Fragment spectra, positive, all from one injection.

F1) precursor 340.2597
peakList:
  - [340.2595, 999, "C18H34N3O3+ (precursor)"]
  - [322.2491, 199, "C18H32N3O2+"]
  - [114.0914, 137, "C6H12NO+"]
  - [213.1963, 95, "C12H25N2O+"]
  - [100.1121, 94, "C6H14N+"]
  - [322.1294, 77]
  - [323.1519, 56]
  - [228.1599, 54, "C12H22NO3+"]
  - [305.1390, 51]
  - [96.0808, 50, "C6H10N+"]
  - [323.1138, 44]
  - [305.1023, 42]
  - [196.1698, 37, "C12H22NO+"]
  - [287.1280, 33]
  - [209.1650, 27, "C12H21N2O+"]
  - [304.1199, 26]
  - [262.1081, 26]
  - [87.0442, 25, "C4H7O2+"]
Assignment: Ion C18H34N3O3+, likely [M+H]+ of C18H33N3O3; structure open. Estimated probability 0.87. tR 242 s.
Chance of each structure for C18H33N3O3 [M+H]+: O=C1CCCCCNC(=O)CCCCC(=O)NCCCCCCN1 (in silico), p=17% | O=C1CCCCCNC(=O)CCCCCNC(=O)CCCCCN1, p=12% | none of these, p=71%

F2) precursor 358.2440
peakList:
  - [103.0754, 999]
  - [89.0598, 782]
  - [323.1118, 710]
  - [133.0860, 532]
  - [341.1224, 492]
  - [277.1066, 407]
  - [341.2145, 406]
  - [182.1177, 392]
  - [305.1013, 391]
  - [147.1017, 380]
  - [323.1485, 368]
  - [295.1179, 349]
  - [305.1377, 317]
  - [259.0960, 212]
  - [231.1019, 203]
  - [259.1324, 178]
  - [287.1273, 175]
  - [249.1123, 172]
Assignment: The ion is C15H36NO8+. Much of the strong signal is not assigned to this ion. tR 242 s.

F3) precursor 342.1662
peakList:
  - [325.1281, 999]
  - [307.1181, 999]
  - [342.1644, 890, "C15H24N3O6+ (precursor)"]
  - [87.0442, 659, "C4H7O2+"]
  - [324.1523, 627]
  - [261.1126, 518]
  - [289.1074, 517]
  - [279.1223, 490]
  - [282.1449, 485, "C13H20N3O4+"]
  - [99.0442, 485, "C5H7O2+"]
  - [103.0391, 352, "C4H7O3+"]
  - [243.1015, 297, "C13H13N3O2+•"]
  - [307.1543, 286, "C15H21N3O4+•"]
  - [233.1170, 282, "C14H17O3+"]
  - [89.0598, 271, "C4H9O2+"]
  - [289.1433, 257, "C15H19N3O3+•"]
  - [300.1554, 244, "C13H22N3O5+"]
  - [215.1071, 226, "C14H15O2+"]
Assignment: Ion formula probably C15H24N3O6+. A better scan would help confirm this. Estimated probability 0.69. tR 248 s.

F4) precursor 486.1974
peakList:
  - [451.1665, 999]
  - [433.1523, 860]
  - [387.1444, 766, "C21H23O7+"]
  - [405.1551, 685, "C21H25O8+"]
  - [415.1373, 545, "C22H23O8+"]
  - [369.1332, 435, "C21H21O6+"]
  - [359.1499, 408, "C20H23O6+"]
  - [341.1388, 405, "C20H21O5+"]
  - [327.1230, 366, "C19H19O5+"]
  - [405.1158, 365]
  - [469.1819, 344]
  - [299.1281, 341]
  - [391.1431, 329]
  - [345.1343, 322, "C19H21O6+"]
  - [373.1289, 311, "C20H21O7+"]
  - [359.1122, 309, "C19H19O7+"]
  - [423.1271, 305, "C20H23O10+"]
  - [433.1056, 265]
Assignment: Ion C22H32NO11+, likely [M+NH4]+ of C22H28O11; structure open. Estimated probability 0.96. tR 248 s.

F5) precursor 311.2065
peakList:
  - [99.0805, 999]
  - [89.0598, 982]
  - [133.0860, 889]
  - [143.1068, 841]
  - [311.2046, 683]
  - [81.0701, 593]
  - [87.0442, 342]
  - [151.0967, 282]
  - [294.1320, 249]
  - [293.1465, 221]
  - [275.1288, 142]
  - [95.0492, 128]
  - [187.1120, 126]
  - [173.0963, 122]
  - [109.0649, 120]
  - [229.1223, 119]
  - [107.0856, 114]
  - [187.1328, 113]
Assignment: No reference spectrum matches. Tentative formulas, best first: C14H31O7+ 0.83. If right, neutral C14H30O7, [M+H]+. If C14H31O7+: fragment formulas: 151.0967 C6H15O4+, 143.1068 C8H15O2+, 133.0860 C6H13O3+, 109.0649 C7H9O+, 107.0856 C8H11+, 99.0805 C6H11O+, 95.0492 C6H7O+, 89.0598 C4H9O2+, 87.0442 C4H7O2+, 81.0701 C6H9+. tR 253 s.

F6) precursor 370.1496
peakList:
  - [335.1497, 999]
  - [335.1127, 996, "C17H19O7+"]
  - [353.1236, 790, "C17H21O8+"]
  - [317.1387, 680]
  - [353.1608, 582]
  - [289.1075, 549, "C16H17O5+"]
  - [289.1436, 525]
  - [307.1183, 501, "C16H19O6+"]
  - [317.1021, 451, "C17H17O6+"]
  - [271.1331, 418]
  - [261.1125, 286, "C15H17O4+"]
  - [370.1496, 269, "C17H24NO8+ (precursor)"]
  - [243.1018, 260, "C15H15O3+"]
  - [271.0970, 255, "C16H15O4+"]
  - [352.1400, 255, "C17H22NO7+"]
  - [299.1283, 251]
  - [243.1382, 237, "C16H19O2+"]
  - [215.1068, 235, "C14H15O2+"]
Assignment: The ion is C17H24NO8+. Estimated probability 0.99. tR 254 s.

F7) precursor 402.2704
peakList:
  - [103.0754, 999, "C5H11O2+"]
  - [89.0598, 800, "C4H9O2+"]
  - [133.0860, 596, "C6H13O3+"]
  - [367.1388, 359]
  - [147.1017, 351, "C7H15O3+"]
  - [349.1281, 337]
  - [321.1334, 255]
  - [385.2429, 228, "C17H37O9+"]
  - [303.1228, 223]
  - [331.1175, 157]
  - [339.1440, 148]
  - [177.1122, 143, "C8H17O4+"]
  - [402.2660, 137, "C17H40NO9+ (precursor)"]
  - [385.1491, 134]
  - [275.1278, 123]
  - [367.1009, 119]
  - [307.1177, 116]
  - [289.1071, 112]
Assignment: [M+NH4]+ of C17H36O9; a weak lead is COCCOCCOCCOCCOCCOCCOCCOCCO or something close to it. Estimated probability 0.52. tR 257 s.
Chance of each structure for C17H36O9 [M+NH4]+: COCCOCCOCCOCCOCCOCCOCCOCCO, p=35% | none of these, p=65%

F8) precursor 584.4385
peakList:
  - [584.4390, 999, "C30H58N5O6+ (precursor)"]
  - [114.0915, 223, "C6H12NO+ from *C(=O)CCCCCN"]
  - [209.1651, 135, "C12H21N2O+"]
  - [228.1598, 103, "C12H22NO3+ from *CCCCCC(=O)NCCCCCC(=O)O"]
  - [100.1122, 86, "C6H14N+"]
  - [471.3547, 82, "C24H47N4O5+ from *NCCCCCC(=O)NCCCCCC(=O)NCCCCCC(=O)NCCCCCC(=O)O"]
  - [566.4282, 78, "C30H56N5O5+"]
  - [227.1758, 76, "C12H23N2O2+ from *C(=O)CCCCCNC(=O)CCCCCN"]
  - [358.2706, 68, "C18H36N3O4+ from *NCCCCCC(=O)NCCCCCC(=O)NCCCCCC(=O)O"]
  - [322.2490, 54, "C18H32N3O2+"]
  - [341.2437, 54, "C18H33N2O4+ from *CCCCCC(=O)NCCCCCC(=O)NCCCCCC(=O)O"]
  - [210.1492, 54, "C12H20NO2+"]
  - [340.2599, 51, "C18H34N3O3+ from *C(=O)CCCCCNC(=O)CCCCCNC(=O)CCCCCN"]
  - [453.3441, 49, "C24H45N4O4+ from *C(=O)CCCCCNC(=O)CCCCCNC(=O)CCCCCNC(=O)CCCCCN"]
  - [96.0808, 47, "C6H10N+"]
  - [245.1863, 37, "C12H25N2O3+ from *NCCCCCC(=O)NCCCCCC(=O)O"]
  - [226.1920, 27, "C12H24N3O+"]
  - [343.3066, 24, "C18H39N4O2+"]
Assignment: [M+H]+ of C30H57N5O6, probably NCCCCCC(=O)NCCCCCC(=O)NCCCCCC(=O)NCCCCCC(=O)NCCCCCC(=O)O. Class: Fatty Acyls. Estimated probability 0.78. tR 259 s.
Chance of each structure for C30H57N5O6 [M+H]+: NCCCCCC(=O)NCCCCCC(=O)NCCCCCC(=O)NCCCCCC(=O)NCCCCCC(=O)O, p=78% | none of these, p=22%

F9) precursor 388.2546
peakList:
  - [87.0442, 999, "C4H7O2+"]
  - [131.0704, 273, "C6H11O3+"]
  - [353.1234, 174]
  - [219.1231, 135]
  - [335.1126, 125]
  - [307.1198, 115]
  - [335.1497, 105]
  - [325.1284, 97]
  - [89.0598, 93, "C4H9O2+"]
  - [113.0598, 82, "C6H9O2+"]
  - [353.1605, 81]
  - [289.1075, 80]
  - [371.1340, 73]
  - [388.2505, 68, "C16H38NO9+ (precursor)"]
  - [261.1125, 63]
  - [175.0966, 62, "C8H15O4+"]
  - [317.1389, 62]
  - [289.1435, 58]
Assignment: [M+NH4]+ of C16H34O9; best candidate, uncertain: Octaethylene glycol, OCCOCCOCCOCCOCCOCCOCCOCCO. Estimated probability 0.56. tR 262 s.
Chance of each structure for C16H34O9 [M+NH4]+: Octaethylene glycol, OCCOCCOCCOCCOCCOCCOCCOCCO, p=56% | none of these, p=44%

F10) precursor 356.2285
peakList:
  - [207.1593, 999, "C10H23O4+"]
  - [131.1068, 879, "C7H15O2+"]
  - [321.1336, 463]
  - [339.1443, 341]
  - [87.0442, 337, "C4H7O2+"]
  - [303.1228, 272]
  - [275.1278, 252]
  - [321.0968, 172]
  - [293.1385, 160]
  - [257.1174, 145]
  - [117.0911, 144, "C6H13O2+"]
  - [303.1592, 126]
  - [229.1225, 122]
  - [339.1071, 120]
  - [321.1700, 102]
  - [215.1073, 90]
  - [89.0599, 89, "C4H9O2+"]
  - [275.0920, 84]
Assignment: Ion C15H34NO8+, likely [M+NH4]+ of C15H30O8; structure open. A better scan would help confirm this. Estimated probability 0.86. tR 263 s.
Chance of each structure for C15H30O8 [M+NH4]+: COCCOCCOCCOCCOCCOCCC(=O)OC, p=36% | COCCOCCOCCOCCOCCOCCOCC=O, p=4% | none of these, p=60%

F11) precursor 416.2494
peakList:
  - [117.0547, 999, "C5H9O3+"]
  - [89.0598, 393, "C4H9O2+"]
  - [133.0860, 267, "C6H13O3+"]
  - [161.0810, 103, "C7H13O4+"]
  - [177.1123, 81, "C8H17O4+"]
  - [363.1445, 78]
  - [381.1171, 75]
  - [381.1559, 72]
  - [399.2221, 60, "C17H35O10+"]
  - [317.1386, 55]
  - [335.1125, 55]
  - [335.1493, 49]
  - [345.1337, 46]
  - [87.0442, 45, "C4H7O2+"]
  - [363.1065, 43]
  - [353.1227, 38]
  - [317.1018, 34]
  - [289.1074, 32]
Assignment: [M+NH4]+ of C17H34O10; a weak lead is COC(=O)COCCOCCOCCOCCOCCOCCOCCO or something close to it. Class: Carboxylic acids and derivatives. Estimated probability 0.52. tR 264 s.
Chance of each structure for C17H34O10 [M+NH4]+: COC(=O)COCCOCCOCCOCCOCCOCCOCCO, p=38% | none of these, p=62%

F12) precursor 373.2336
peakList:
  - [210.1489, 999, "C12H20NO2+"]
  - [228.1596, 433, "C12H22NO3+"]
  - [337.2122, 298, "C18H29N2O4+"]
  - [182.1540, 298, "C11H20NO+"]
  - [355.2229, 247, "C18H31N2O5+"]
  - [100.1121, 166, "C6H14N+"]
  - [114.0914, 159, "C6H12NO+"]
  - [128.0706, 125, "C6H10NO2+"]
  - [373.2322, 85, "C18H33N2O6+ (precursor)"]
  - [111.0440, 81, "C6H7O2+"]
  - [227.1755, 64, "C12H23N2O2+"]
  - [245.1861, 60, "C12H25N2O3+"]
  - [140.0706, 57, "C7H10NO2+"]
Assignment: [M+H]+ of C18H32N2O6; a weak lead is O=C(O)CCCCC(=O)NCCCCCCNC(=O)CCCCC(=O)O or something close to it. Class: Carboxylic acids and derivatives. Estimated probability 0.51. tR 266 s.
Chance of each structure for C18H32N2O6 [M+H]+: O=C(O)CCCCC(=O)NCCCCCCNC(=O)CCCCC(=O)O, p=25% | none of these, p=75%

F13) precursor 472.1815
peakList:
  - [437.1393, 999]
  - [419.1334, 764, "C21H23O9+"]
  - [391.1389, 751, "C20H23O8+"]
  - [373.1279, 589, "C20H21O7+"]
  - [419.1733, 554]
  - [373.1660, 455]
  - [401.1609, 434]
  - [345.1337, 422, "C19H21O6+"]
  - [377.1220, 401, "C19H21O8+"]
  - [409.1510, 390, "C20H25O9+"]
  - [331.1181, 369, "C18H19O6+"]
  - [455.1513, 347]
  - [359.1124, 343, "C19H19O7+"]
  - [401.1214, 324]
  - [327.1227, 323, "C19H19O5+"]
  - [355.1551, 305]
  - [355.1172, 297, "C20H19O6+"]
  - [285.1124, 280]
Assignment: Ion C21H30NO11+, likely [M+NH4]+ of C21H26O11; structure open. Estimated probability 0.95. tR 270 s.

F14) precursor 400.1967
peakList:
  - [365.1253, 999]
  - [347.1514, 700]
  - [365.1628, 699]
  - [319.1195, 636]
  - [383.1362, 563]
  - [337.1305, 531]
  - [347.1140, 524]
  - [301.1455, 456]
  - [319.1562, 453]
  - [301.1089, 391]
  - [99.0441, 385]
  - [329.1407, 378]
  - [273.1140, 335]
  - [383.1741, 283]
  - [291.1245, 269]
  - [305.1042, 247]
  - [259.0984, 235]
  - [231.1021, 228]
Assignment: The ion is C19H30NO8+. A better scan would help confirm this. tR 270 s.

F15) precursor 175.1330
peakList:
  - [97.0649, 999, "C6H9O+"]
  - [115.0754, 830, "C6H11O2+"]
  - [117.0911, 656, "C6H13O2+"]
  - [75.0444, 367, "C3H7O2+"]
  - [119.0856, 244]
  - [81.0701, 217, "C6H9+"]
  - [147.0808, 191]
  - [79.0545, 150, "C6H7+"]
  - [147.1169, 149]
  - [105.0701, 131, "C8H9+"]
  - [133.1013, 127]
  - [157.1012, 126]
  - [91.0543, 121, "C7H7+"]
  - [129.0699, 93]
  - [131.0858, 83]
  - [133.0650, 77]
  - [87.0806, 73, "C5H11O+"]
  - [99.0805, 68, "C6H11O+"]
Assignment: Ion C9H19O3+, likely [M+H]+ of C9H18O3; structure open. Estimated probability 0.86. tR 271 s.

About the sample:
Source given for the study: environmental samples
Instrument: Q Exactive
Preparation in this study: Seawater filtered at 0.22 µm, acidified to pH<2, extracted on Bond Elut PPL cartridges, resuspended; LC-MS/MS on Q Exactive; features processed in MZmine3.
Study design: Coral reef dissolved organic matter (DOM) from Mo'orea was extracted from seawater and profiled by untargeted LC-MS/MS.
Material: seawater DOM (PPL extract)
Setting: coral reef, Mo'orea
Method: Q Exactive LC-MS/MS, PPL extract
Study: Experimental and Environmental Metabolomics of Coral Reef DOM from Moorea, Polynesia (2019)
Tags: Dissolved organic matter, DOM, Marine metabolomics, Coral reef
